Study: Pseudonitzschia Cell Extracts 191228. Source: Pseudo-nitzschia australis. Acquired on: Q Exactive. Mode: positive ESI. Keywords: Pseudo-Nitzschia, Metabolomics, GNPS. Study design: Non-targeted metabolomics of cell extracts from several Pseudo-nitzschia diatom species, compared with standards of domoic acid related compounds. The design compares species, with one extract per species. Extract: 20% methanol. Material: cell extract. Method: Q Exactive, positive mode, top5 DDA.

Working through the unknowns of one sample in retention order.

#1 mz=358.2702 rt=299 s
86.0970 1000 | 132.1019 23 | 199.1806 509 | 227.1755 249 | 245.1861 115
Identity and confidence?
Likely formula C18H35N3O4 ([M+H]+, ion C18H36N3O4+). (p = 0.99).
Ranked candidates for C18H35N3O4 [M+H]+: 15% Leu-leu-leu, CC(C)CC(N)C(=O)NC(CC(C)C)C(=O)NC(CC(C)C)C(=O)O; 4% Ile-Ile-Ile, CCC(C)C(N)C(=O)NC(C(=O)NC(C(=O)O)C(C)CC)C(C)CC; 81% none of these
Annotated peaks: 245.1861 = C12H25N2O3+; 227.1755 = C12H23N2O2+; 199.1806 = C11H23N2O+; 86.0970 = C5H12N+

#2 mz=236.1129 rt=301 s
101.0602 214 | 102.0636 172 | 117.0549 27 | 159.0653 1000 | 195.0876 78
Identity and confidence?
[M+NH4]+ of C9H14O6, probably triacetin, CC(=O)OCC(COC(C)=O)OC(C)=O. (p = 0.73).
Ranked candidates for C9H14O6 [M+NH4]+: 73% triacetin, CC(=O)OCC(COC(C)=O)OC(C)=O; 6% 1,1-diacetyloxypropan-2-yl acetate, CC(=O)OC(C)C(OC(C)=O)OC(C)=O; 21% none of these
Annotated peaks: 195.0876 = C7H15O6+ (C2H3N lost); 159.0653 = C7H11O4+ (C2H7NO2 lost); 101.0602 = C5H9O2+

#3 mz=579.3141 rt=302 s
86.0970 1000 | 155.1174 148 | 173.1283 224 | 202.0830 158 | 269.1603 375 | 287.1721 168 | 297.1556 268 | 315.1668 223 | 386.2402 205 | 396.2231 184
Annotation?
Fragments with one fitting formula: 173.1283 C8H17N2O2+, 86.0970 C5H12N+. Candidate ion formulas, none certain: C27H43N6O8+ (95% of fragment height). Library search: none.
